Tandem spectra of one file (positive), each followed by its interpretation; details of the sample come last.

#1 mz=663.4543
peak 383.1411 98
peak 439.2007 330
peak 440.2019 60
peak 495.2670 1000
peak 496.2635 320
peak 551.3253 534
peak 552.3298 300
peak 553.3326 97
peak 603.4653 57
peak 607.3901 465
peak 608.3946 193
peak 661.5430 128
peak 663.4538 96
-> Tentative composition C42H64O4P+. The call may need more than this one scan. Elutes at 703 s.

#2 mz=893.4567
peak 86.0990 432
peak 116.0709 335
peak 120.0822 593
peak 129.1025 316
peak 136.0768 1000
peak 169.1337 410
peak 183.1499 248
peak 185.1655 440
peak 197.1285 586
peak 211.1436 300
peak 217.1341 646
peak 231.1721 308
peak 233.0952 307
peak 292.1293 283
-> Low-mass fragments fit 136.0768 C8H10NO+, 129.1025 C6H13N2O+, 116.0709 C5H10NO2+. Formula: undetermined. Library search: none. Elutes at 300 s.

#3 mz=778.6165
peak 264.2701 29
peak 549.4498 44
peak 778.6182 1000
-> Likely the lipid HexCer 38:1;O2 (C44H85NO8, [M+Na]+). This scan alone may not settle the call. Confidence 0.73. Elutes at 698 s.

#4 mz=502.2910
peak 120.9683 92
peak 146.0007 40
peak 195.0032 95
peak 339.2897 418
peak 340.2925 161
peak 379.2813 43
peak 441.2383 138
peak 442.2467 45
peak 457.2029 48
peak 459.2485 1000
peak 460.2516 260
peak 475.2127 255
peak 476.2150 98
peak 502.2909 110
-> Ion formula C23H46NNaO7P+; adduct and structure open. Elutes at 426 s.

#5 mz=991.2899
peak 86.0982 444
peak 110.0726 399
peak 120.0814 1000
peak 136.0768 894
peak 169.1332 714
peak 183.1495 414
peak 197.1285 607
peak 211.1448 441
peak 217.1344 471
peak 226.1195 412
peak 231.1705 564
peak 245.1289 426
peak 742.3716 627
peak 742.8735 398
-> Low-mass fragments fit 120.0814 C8H10N+. Formula: undetermined. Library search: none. Elutes at 317 s.

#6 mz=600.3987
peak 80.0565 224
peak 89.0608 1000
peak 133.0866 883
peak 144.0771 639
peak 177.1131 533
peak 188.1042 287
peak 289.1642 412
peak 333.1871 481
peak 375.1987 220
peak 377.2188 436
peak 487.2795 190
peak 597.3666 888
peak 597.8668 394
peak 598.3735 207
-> Low-mass fragments fit 144.0771 C5H10N3O2+, 133.0866 C6H13O3+. Formula: undetermined. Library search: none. Elutes at 458 s.

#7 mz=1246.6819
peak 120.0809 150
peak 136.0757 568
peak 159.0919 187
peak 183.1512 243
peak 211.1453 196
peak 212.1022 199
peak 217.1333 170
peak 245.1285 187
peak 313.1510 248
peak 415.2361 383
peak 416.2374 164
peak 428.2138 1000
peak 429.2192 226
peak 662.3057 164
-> Tentative composition C56H92N15O17+. Confidence 0.61. Elutes at 312 s.

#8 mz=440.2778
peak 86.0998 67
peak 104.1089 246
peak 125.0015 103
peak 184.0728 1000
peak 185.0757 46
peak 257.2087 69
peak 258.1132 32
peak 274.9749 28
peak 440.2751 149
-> Ion formula C20H43NO7P+; adduct and structure open. This scan alone may not settle the call. Confidence 0.98. Elutes at 347 s.

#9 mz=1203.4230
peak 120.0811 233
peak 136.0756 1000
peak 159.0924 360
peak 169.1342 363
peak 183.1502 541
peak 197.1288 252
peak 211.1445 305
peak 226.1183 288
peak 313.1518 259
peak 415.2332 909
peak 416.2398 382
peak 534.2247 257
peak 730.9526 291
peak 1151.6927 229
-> Low-mass fragments fit 169.1342 C9H17N2O+, 159.0924 C10H11N2+, 120.0811 C8H10N+. Formula: undetermined. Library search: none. Elutes at 308 s.

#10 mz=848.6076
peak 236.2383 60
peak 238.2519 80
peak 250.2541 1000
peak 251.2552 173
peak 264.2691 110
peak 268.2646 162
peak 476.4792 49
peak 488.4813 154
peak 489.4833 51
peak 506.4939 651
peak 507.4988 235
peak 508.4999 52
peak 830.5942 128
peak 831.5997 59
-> Formula: undetermined. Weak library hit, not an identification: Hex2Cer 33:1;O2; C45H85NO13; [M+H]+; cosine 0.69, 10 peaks. Elutes at 585 s.

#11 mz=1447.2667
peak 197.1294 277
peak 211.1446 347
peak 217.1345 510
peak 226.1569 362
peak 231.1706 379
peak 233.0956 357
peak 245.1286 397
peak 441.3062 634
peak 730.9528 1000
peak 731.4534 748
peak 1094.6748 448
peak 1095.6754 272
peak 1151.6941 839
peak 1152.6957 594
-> Formula: undetermined. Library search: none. Elutes at 319 s.

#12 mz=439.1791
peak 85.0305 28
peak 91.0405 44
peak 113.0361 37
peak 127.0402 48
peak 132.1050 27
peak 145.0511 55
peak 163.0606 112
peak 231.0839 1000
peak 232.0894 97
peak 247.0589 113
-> Low-mass fragments fit 163.0606 C6H11O5+, 145.0511 C7H5N4+. Formula: undetermined. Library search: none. Elutes at 20 s.

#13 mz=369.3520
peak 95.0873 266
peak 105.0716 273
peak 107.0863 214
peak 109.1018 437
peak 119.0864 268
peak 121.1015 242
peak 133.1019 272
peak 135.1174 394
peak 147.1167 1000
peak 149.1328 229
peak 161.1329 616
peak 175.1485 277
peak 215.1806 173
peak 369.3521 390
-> [M+H-H2O]+ of C27H46O; best candidate, uncertain: Cholesterol, CC(C)CCCC(C)C1CCC2C3CC=C4CC(O)CCC4(C)C3CCC12C. Confidence 0.59. Elutes at 660 s.
Possible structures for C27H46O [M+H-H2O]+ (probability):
- Cholesterol, CC(C)CCCC(C)C1CCC2C3CC=C4CC(O)CCC4(C)C3CCC12C: 0.59
- other: 0.41

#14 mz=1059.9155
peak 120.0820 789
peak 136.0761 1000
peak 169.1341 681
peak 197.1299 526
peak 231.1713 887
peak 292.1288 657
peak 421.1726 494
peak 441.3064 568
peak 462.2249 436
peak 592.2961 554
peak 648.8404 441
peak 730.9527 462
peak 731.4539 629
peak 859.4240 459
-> Low-mass fragments fit 169.1341 C9H17N2O+, 136.0761 C8H10NO+. Formula: undetermined. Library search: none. Elutes at 326 s.

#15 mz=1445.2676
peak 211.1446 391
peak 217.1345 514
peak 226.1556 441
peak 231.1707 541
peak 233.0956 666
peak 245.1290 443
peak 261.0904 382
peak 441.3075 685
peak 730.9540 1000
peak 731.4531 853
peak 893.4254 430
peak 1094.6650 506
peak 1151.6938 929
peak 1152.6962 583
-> Formula: undetermined. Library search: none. Elutes at 323 s.

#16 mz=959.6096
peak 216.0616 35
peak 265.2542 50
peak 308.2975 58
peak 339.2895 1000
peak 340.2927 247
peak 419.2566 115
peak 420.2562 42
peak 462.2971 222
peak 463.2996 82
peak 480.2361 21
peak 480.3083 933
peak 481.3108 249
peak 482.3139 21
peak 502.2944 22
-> Assigned ions: 420.2562 C27H34NO3+, 265.2542 C18H33O+. Ion formula C46H93N2O14P2+; adduct and structure open. Elutes at 427 s.

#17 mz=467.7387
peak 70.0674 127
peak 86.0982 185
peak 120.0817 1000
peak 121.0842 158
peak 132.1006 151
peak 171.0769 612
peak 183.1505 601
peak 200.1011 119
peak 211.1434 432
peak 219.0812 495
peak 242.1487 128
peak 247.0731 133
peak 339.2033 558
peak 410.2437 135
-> Low-mass fragments fit 171.0769 C7H11N2O3+, 120.0817 C8H10N+. Formula: undetermined. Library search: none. Elutes at 285 s.

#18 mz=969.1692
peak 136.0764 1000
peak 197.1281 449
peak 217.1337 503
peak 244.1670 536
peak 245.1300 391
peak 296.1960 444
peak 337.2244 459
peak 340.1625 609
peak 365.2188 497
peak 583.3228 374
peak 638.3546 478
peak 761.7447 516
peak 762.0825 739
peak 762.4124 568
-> Low-mass fragments fit 136.0764 C8H10NO+. Formula: undetermined. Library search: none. Elutes at 296 s.

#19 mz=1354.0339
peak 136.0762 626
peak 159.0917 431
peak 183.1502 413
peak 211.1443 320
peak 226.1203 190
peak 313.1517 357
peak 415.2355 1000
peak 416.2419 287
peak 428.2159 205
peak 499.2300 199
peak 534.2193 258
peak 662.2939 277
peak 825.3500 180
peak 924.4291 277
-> Low-mass fragments fit 136.0762 C8H10NO+. Formula: undetermined. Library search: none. Elutes at 309 s.

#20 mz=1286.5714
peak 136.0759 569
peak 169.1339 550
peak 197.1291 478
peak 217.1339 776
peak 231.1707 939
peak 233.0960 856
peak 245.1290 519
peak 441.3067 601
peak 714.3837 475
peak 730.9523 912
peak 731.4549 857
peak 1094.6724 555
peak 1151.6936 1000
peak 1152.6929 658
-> Low-mass fragments fit 169.1339 C9H17N2O+, 136.0759 C8H10NO+. Formula: undetermined. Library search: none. Elutes at 320 s.

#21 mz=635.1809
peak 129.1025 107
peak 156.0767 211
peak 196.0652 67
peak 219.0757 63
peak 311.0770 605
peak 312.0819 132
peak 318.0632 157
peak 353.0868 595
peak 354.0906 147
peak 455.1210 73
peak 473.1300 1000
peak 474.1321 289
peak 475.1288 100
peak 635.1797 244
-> Mass differences fit C6H10O5 to 473.1300, C12H20O10 to 311.0770. Low-mass fragments fit 129.1025 C6H13N2O+. Formula: undetermined. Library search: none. Elutes at 212 s.

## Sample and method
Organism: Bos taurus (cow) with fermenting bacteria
Acquired on: maXis
Study design: Metabolite profiling of commercial and homemade yogurts, milk with yogurt culture, and organic milk from a food metabolomics class project. Samples differ by product type and brand, with a few runs of solvent blanks and standards.
Extract: ethanol-water (19:1)
Material: milk with yogurt culture
Method: C18 reverse phase, positive ESI, maXis Impact
Brand: homemade (Horizon milk+Kroger yogurt)
Study: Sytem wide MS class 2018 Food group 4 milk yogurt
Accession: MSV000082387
